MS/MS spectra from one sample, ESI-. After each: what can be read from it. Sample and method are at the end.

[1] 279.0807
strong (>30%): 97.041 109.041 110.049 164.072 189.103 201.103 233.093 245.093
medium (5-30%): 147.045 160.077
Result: Tentatively 3-phenyl-2-(1,3-thiazolidine-4-carbonylamino)propanoic acid, O=C(O)C(Cc1ccccc1)NC(=O)C1CSCN1 or a related isomer (C13H16N2O3S, [M-H]-). Class: Carboxylic acids and derivatives. tR 585 s.
Possible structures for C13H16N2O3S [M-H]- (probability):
  3-phenyl-2-(1,3-thiazolidine-4-carbonylamino)propanoic acid, O=C(O)C(Cc1ccccc1)NC(=O)C1CSCN1 (0.61)
  other (0.39)
Peaks:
  97.041 C4H5N2O- loss of C9H10O2S
  109.041 C5H5N2O- loss of C8H10O2S
  110.049 C5H6N2O-•
  147.045 C9H7O2- loss of C4H8N2OS
  160.077 C10H10NO- loss of C3H5NO2S
  164.072 C9H10NO2- loss of C4H5NOS
  189.103 C11H13N2O- loss of C2H2O2S
  201.103 C12H13N2O- loss of CH2O2S
  233.093 C12H13N2O3- loss of CH2S
  245.093 C13H13N2O3- loss of H2S

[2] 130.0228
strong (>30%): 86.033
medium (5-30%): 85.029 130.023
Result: Ion formula C5H5O4-; adduct and structure open. The selected precursor is its M+1 isotope peak. tR 679 s.

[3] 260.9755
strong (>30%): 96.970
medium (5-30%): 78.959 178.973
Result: Reads as inorganic or metal-containing ion. tR 1193 s.

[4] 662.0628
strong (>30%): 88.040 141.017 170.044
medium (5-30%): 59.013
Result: Small ions: 88.040 C3H6NO2-, 59.013 C2H3O2-. tR 1019 s.

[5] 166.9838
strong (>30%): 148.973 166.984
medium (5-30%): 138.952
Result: Probably not a sample metabolite as such: iron adduct ion, FeC3H11O2S-. tR 2475 s.

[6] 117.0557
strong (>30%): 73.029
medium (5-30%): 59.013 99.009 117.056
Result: Likely formula C5H10O3 ([M-H]-, ion C5H9O3-). The spectrum may be mixed. tR 588 s.
Possible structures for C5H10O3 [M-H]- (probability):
  3-Hydroxy-2-methyl-[S-(R,R)]-butanoic acid, CC(O)C(C)C(=O)O (0.41)
  CCCC(O)C(=O)O (0.06)
  2-Hydroxy-3-methylbutyric acid, CC(C)C(O)C(=O)O (0.05)
  2-hydroxy-2-methylbutyric acid, CCC(C)(O)C(=O)O (0.04)
  other (0.44)
Peaks:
  59.013 C2H3O2- loss of C3H6O
  73.029 C3H5O2- loss of C2H4O
  117.056 precursor

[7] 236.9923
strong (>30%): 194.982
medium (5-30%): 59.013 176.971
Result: Reads as inorganic or metal-containing ion. tR 1737 s.

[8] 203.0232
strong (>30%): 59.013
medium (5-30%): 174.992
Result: Neutral losses: C2H4 to 174.992. Tentative formulas, best first: C4H11O7S- (62% of fragment height); C6H8N2O4P- (44% of fragment height). If C4H11O7S-: fragment formulas: 174.992 C2H7O7S-, 59.013 C2H3O2-. tR 1936 s.

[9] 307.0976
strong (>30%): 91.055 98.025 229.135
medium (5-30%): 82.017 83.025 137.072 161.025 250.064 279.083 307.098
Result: Likely formula C19H16O4 ([M-H]-, ion C19H15O4-). Some main peaks are unassigned, so the spectrum may be mixed. tR 620 s.

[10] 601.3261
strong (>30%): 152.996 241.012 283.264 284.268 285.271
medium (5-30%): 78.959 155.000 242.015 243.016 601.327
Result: Ion formula probably C27H52O12P-. The selected precursor is its M+2 isotope peak. tR 701 s.

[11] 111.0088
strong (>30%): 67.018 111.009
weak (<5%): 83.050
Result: Likely formula C5H4O3 ([M-H]-, ion C5H3O3-). tR 1294 s.
Possible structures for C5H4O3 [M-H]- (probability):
  3-Furoic acid, O=C(O)c1ccoc1 (0.34)
  2-Furoic acid, O=C(O)c1ccco1 (0.05)
  5-oxo-2H-furan-3-carbaldehyde, O=CC1=CC(=O)OC1 (0.04)
  Itaconic anhydride, C=C1CC(=O)OC1=O (0.03)
  other (0.54)
Peaks:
  67.018 C4H3O- loss of CO2
  111.009 precursor

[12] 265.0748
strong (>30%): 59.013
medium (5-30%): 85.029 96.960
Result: Tentative formulas, best first: C10H17O6S- (60% of fragment height); C13H14ClN2O2- (48% of fragment height). The first would be C10H18O6S as [M-H]-. If C10H17O6S-: peaks explained: 96.960 HO4S-, 85.029 C4H5O2-, 59.013 C2H3O2-. tR 2700 s.

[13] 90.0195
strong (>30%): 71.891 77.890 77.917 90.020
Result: Ion formula probably C2H4NO3-. Some main peaks are unassigned, so the spectrum may be mixed. tR 2123 s.

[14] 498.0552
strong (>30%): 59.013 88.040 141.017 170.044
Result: Small ions: 88.040 C3H6NO2-, 59.013 C2H3O2-. tR 1048 s.

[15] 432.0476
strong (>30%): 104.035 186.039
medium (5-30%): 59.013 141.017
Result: Small ions: 104.035 C3H6NO3-, 59.013 C2H3O2-. tR 1082 s.

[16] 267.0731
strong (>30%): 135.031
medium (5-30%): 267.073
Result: Tentatively Inosine, O=c1nc[nH]c2c1ncn2C1OC(CO)C(O)C1O or a related isomer (C10H12N4O5, [M-H]-). tR 859 s.
Possible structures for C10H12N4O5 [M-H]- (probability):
  Inosine, O=c1nc[nH]c2c1ncn2C1OC(CO)C(O)C1O (0.41)
  Allopurinol riboside, OCC1OC(n2ncc3c(O)ncnc32)C(O)C1O (0.05)
  other (0.54)
Peaks:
  135.031 C5H3N4O- loss of C5H8O4
  267.073 precursor

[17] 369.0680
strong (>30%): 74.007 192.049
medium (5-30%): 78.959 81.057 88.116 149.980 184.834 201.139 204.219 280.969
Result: [M+Cl]- of C16H18N2O4S; probably Penicillin G, CC1(C)SC2C(NC(=O)Cc3ccccc3)C(=O)N2C1C(=O)O or a near isomer. tR 560 s.
Possible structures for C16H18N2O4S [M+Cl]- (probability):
  Penicillin G, CC1(C)SC2C(NC(=O)Cc3ccccc3)C(=O)N2C1C(=O)O (0.89)
  other (0.11)
Peaks:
  74.007 C2H4NS-
  78.959 CClO2-
  192.049 C10H10NOS- loss of C6H8ClNO3
  201.139 C13H17N2- loss of C3HClO4S
  280.969 C12H6ClO4S- loss of C4H12N2

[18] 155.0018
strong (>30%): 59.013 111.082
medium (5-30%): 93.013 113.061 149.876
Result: Ion formula probably C3H7O5S-. tR 2064 s.
Peaks:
  59.013 C2H3O2- loss of CH4O3S

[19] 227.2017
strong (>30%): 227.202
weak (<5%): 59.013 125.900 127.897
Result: Ion formula probably C14H27O2-. tR 2519 s.

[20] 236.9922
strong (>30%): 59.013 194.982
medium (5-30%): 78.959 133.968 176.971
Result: Reads as inorganic or metal-containing ion. tR 1813 s.

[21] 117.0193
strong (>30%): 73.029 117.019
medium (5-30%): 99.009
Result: Likely formula C4H6O4 ([M-H]-, ion C4H5O4-). tR 716 s.
Possible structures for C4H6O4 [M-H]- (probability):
  Succinic acid, O=C(O)CCC(=O)O (0.48)
  other (0.52)
Peaks:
  73.029 C3H5O2- loss of CO2
  99.009 C4H3O3- loss of H2O
  117.019 precursor

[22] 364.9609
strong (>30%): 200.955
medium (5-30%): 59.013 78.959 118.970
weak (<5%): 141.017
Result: Reads as inorganic or metal-containing ion. tR 1159 s.

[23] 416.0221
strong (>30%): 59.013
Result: Small ions: 59.013 C2H3O2-. Tentative formulas, best first: C13H10N3O13- (65% of fragment height). tR 2525 s.

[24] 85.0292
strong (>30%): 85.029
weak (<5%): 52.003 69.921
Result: Ion formula probably C4H5O2-. This ion alone may not settle the call. tR 566 s.

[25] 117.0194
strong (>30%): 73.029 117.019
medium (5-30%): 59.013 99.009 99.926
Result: [M-H]- of C4H6O4, probably Succinic acid, O=C(O)CCC(=O)O. tR 585 s.
Possible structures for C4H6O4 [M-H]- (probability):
  Succinic acid, O=C(O)CCC(=O)O (0.78)
  other (0.22)
Peaks:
  59.013 C2H3O2- acetate or sugar cross-ring ion
  73.029 C3H5O2- loss of CO2
  99.009 C4H3O3- loss of H2O
  117.019 precursor

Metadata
Species: Mus musculus
Instrument: Thermo Exactive Plus Orbitrap
Preparation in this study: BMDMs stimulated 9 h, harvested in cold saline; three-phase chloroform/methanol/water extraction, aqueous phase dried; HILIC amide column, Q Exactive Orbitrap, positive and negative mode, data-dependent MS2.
This injection: treatment: LPS; method: HILIC, negative mode; material: bone marrow-derived macrophages; genotype: wild type; time: 9 h
Dataset: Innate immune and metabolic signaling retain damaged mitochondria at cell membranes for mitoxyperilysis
